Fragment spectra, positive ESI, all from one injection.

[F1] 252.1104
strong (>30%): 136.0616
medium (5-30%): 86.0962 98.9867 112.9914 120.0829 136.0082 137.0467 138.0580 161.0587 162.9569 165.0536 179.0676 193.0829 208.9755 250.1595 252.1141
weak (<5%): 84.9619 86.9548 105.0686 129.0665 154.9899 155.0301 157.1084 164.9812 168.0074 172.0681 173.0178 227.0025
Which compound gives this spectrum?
Best ion formula, uncertain: C10H14N5O3+. Confidence 0.68. It comes off at 0.7 min.
Chance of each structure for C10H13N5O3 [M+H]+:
cordycepin, Nc1ncnc2c1ncn2C1OC(CO)CC1O: 0.26
Deoxyadenosine, Nc1ncnc2c1ncn2C1CC(O)C(CO)O1: 0.04
something else: 0.70
Assigned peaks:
129.0665 C5H9N2O2+ (C5H5N3O lost)
136.0616 C5H6N5+ (C5H8O3 lost)
137.0467 C5H5N4O+ (C5H9NO2 lost)

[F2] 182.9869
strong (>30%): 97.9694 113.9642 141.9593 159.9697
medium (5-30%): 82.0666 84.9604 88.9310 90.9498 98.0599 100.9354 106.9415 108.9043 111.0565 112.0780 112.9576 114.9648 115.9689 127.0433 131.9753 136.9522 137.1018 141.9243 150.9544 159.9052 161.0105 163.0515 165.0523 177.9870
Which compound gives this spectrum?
Reads as inorganic or metal-containing ion. Confidence 0.65. It comes off at 0.7 min.

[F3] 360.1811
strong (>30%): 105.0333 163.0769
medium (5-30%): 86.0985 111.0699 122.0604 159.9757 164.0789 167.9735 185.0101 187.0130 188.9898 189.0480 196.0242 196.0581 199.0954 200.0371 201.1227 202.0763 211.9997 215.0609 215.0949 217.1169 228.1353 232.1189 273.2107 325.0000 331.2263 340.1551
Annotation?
[M+NH4]+ of C20H22O5; a weak lead is Di(propylene glycol) dibenzoate, CC(COCC(C)OC(=O)c1ccccc1)OC(=O)c1ccccc1 or something close to it. Confidence 0.58. It comes off at 0.7 min.
Chance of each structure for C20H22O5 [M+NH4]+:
Di(propylene glycol) dibenzoate, CC(COCC(C)OC(=O)c1ccccc1)OC(=O)c1ccccc1: 0.20
3-(2-benzoyloxypropoxy)propyl benzoate, CC(COCCCOC(=O)c1ccccc1)OC(=O)c1ccccc1: 0.04
something else: 0.76
Assigned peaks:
105.0333 C7H5O+
163.0769 C10H11O2+ (C10H15NO3 lost)
196.0242 C8H6NO5+ (C12H20 lost)
232.1189 C10H18NO5+ (C10H8 lost)

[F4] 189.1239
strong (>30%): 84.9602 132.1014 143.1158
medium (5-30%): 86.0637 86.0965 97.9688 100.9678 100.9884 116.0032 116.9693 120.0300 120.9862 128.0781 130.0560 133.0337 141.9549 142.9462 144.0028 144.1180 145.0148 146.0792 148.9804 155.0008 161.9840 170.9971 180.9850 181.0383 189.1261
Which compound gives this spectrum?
Best ion formula, uncertain: C8H17N2O3+. Some main peaks are unassigned, so the spectrum may be mixed. It comes off at 1.5 min.

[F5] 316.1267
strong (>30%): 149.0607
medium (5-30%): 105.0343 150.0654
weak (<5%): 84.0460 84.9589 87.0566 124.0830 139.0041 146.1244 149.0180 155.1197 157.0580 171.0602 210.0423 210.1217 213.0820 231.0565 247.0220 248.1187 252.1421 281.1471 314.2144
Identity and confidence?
Formula: undetermined. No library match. It comes off at 1.6 min.

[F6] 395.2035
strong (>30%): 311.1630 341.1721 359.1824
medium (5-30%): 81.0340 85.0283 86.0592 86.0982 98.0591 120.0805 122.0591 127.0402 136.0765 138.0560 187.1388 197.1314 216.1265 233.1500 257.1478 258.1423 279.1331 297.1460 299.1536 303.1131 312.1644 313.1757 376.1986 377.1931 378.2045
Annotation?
Best ion formula, uncertain: C16H31N2O9+. Another ion of the same compound would help confirm this. Confidence 0.56. It comes off at 2.5 min.
Assigned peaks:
81.0340 C5H5O+
85.0283 C4H5O2+
120.0805 C8H10N+
127.0402 C6H7O3+
136.0765 C8H10NO+
138.0560 C7H8NO2+
233.1500 C10H21N2O4+ (C6H10O5 lost)
297.1460 C14H21N2O5+ (C2H10O4 lost)
341.1721 C16H25N2O6+ (3 H2O lost)
359.1824 C16H27N2O7+ (2 H2O lost)
377.1931 C16H29N2O8+ (H2O lost)

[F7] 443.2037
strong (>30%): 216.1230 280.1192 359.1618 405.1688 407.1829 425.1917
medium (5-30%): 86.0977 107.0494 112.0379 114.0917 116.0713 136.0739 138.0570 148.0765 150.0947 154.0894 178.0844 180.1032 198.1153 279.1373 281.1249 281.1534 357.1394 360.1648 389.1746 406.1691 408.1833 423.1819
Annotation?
C20H31N2O9+; most likely C20H30N2O9 as [M+H]+. No structure assigned. Confidence 0.72. It comes off at 2.5 min.
Chance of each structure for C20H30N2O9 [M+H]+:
CC(C)C(NCC1(O)OCC(O)C(O)C1O)C(=O)NC(Cc1ccc(O)cc1)C(=O)O: 0.17
CC(C)C(NCC(=O)C(O)C(O)C(O)CO)C(=O)NC(Cc1ccc(O)cc1)C(=O)O (in silico): 0.08
something else: 0.75
Assigned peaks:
107.0494 C7H7O+
114.0917 C6H12NO+
116.0713 C5H10NO2+
148.0765 C9H10NO+
180.1032 C10H14NO2+
198.1153 C13H14N2+•
216.1230 C10H18NO4+
280.1192 C14H18NO5+ (C6H13NO4 lost)
359.1618 C19H23N2O5+ (CH8O4 lost)
407.1829 C20H27N2O7+ (2 H2O lost)
425.1917 C20H29N2O8+ (H2O lost)

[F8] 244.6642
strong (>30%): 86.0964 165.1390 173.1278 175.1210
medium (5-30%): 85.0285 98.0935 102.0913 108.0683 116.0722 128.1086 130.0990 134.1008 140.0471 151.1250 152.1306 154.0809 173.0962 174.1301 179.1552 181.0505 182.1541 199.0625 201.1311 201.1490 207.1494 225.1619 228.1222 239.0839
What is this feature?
Formula: undetermined. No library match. It comes off at 2.6 min.

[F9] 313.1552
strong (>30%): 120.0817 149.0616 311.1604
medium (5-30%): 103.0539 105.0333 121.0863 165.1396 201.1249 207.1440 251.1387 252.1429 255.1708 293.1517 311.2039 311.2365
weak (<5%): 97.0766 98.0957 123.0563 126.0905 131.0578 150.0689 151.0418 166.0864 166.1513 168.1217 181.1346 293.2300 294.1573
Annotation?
By mass alone: 165.1396 C10H17N2+, 120.0817 C8H10N+. Possible markers: 120.0817 (phenylalanine immonium). Formula: undetermined. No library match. It comes off at 2.9 min.

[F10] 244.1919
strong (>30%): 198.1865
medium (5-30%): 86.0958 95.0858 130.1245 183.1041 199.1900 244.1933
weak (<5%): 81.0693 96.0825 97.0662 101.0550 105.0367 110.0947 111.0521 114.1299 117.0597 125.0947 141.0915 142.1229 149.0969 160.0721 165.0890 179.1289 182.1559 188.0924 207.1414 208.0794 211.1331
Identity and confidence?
C13H26NO3+; most likely C13H25NO3 as [M+H]+. No structure assigned. Likely class: Carboxylic acids and derivatives. Confidence 0.83. It comes off at 3.0 min.
Assigned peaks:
86.0958 C5H12N+ (C8H14O3 lost)
95.0858 C7H11+ (C6H15NO3 lost)
198.1865 C12H24NO+ (CH2O2 lost)
244.1933 C13H26NO3+ (precursor)

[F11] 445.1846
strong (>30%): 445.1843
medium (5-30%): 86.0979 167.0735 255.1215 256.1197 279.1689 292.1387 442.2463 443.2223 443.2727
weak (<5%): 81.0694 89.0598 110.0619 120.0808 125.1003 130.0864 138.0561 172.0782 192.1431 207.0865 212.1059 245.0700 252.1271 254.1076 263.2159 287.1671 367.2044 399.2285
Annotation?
By mass alone: 138.0561 C7H8NO2+, 130.0864 C6H12NO2+, 120.0808 C8H10N+, 89.0598 C4H9O2+. Possible markers: 120.0808 (phenylalanine immonium), 89.0598 (polyethylene glycol unit). Formula: undetermined. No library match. It comes off at 3.0 min.

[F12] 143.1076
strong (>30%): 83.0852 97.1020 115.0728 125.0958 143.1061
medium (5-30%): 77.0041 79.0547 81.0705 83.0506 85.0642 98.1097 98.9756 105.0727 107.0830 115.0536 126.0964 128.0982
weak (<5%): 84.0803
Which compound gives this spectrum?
C8H15O2+; most likely C8H14O2 as [M+H]+. No structure assigned. A better scan would help confirm this. Confidence 0.74. It comes off at 3.2 min.
Assigned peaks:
79.0547 C6H7+ (C2H8O2 lost)
81.0705 C6H9+ (C2H6O2 lost)
83.0852 C6H11+ (C2H4O2 lost)
85.0642 C5H9O+ (C3H6O lost)
97.1020 C7H13+ (CH2O2 lost)
125.0958 C8H13O+ (H2O lost)
143.1061 C8H15O2+ (precursor)

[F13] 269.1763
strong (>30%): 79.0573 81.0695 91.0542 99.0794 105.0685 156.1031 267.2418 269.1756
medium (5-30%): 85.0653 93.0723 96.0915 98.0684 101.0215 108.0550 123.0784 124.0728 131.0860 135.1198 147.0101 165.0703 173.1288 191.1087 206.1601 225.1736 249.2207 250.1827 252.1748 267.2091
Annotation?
Best ion formula, uncertain: C15H25O4+. Some main peaks are unassigned, so the spectrum may be mixed. It comes off at 3.3 min.

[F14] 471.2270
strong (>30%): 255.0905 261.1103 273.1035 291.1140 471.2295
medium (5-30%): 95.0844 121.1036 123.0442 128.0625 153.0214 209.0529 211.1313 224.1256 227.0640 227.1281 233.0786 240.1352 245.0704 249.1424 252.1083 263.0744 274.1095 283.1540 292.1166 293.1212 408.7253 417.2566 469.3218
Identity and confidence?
By mass alone: 123.0442 C7H7O2+. Formula: undetermined. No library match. It comes off at 3.7 min.

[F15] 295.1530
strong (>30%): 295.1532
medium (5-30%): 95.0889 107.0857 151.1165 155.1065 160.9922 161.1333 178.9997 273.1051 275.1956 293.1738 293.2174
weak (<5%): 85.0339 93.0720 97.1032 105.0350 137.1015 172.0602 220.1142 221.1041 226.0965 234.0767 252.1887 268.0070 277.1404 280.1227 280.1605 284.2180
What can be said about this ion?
Ion formula C14H24NaO5+; adduct and structure open. Another ion of the same compound would help confirm this. It comes off at 3.8 min.

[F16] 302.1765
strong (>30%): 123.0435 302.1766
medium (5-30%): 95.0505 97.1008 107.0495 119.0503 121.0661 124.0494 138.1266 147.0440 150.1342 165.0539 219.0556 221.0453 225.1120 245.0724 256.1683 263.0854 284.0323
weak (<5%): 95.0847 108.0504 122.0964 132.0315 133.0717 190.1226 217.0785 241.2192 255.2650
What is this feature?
Ion formula C18H24NO3+; adduct and structure open. It comes off at 4.2 min.

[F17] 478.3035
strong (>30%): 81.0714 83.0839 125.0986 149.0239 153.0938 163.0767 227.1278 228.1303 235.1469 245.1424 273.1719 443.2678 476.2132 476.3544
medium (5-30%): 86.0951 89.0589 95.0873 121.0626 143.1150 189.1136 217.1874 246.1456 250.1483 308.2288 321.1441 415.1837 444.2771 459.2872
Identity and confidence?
Best ion formula, uncertain: C23H44NO9+. Another ion of the same compound would help confirm this. It comes off at 4.4 min.

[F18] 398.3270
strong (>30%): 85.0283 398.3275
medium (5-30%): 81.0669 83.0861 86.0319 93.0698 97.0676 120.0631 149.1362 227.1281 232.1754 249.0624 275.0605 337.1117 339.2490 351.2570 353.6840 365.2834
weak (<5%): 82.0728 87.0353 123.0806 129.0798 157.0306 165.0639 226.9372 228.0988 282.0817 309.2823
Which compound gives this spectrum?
Ion formula C23H44NO4+; adduct and structure open. A better scan would help confirm this. It comes off at 5.0 min.

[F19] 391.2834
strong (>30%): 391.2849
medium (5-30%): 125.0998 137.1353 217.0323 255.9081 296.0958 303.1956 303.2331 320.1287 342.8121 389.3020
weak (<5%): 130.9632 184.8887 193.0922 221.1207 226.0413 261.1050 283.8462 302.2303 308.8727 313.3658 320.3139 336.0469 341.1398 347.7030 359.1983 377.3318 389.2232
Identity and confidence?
Best ion formula, uncertain: C22H40NaO4+. It comes off at 7.1 min.

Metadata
Species: Homo sapiens
Mass spectrometer: maXis
Sample metadata: recent antibiotic use: <1 month; extract: ethanol extraction; material: stool
Project: CMI - UVA Fecal Metabolomics 10.11.2018
Keywords: CMI, GNPS, Fecal, Metabolomics
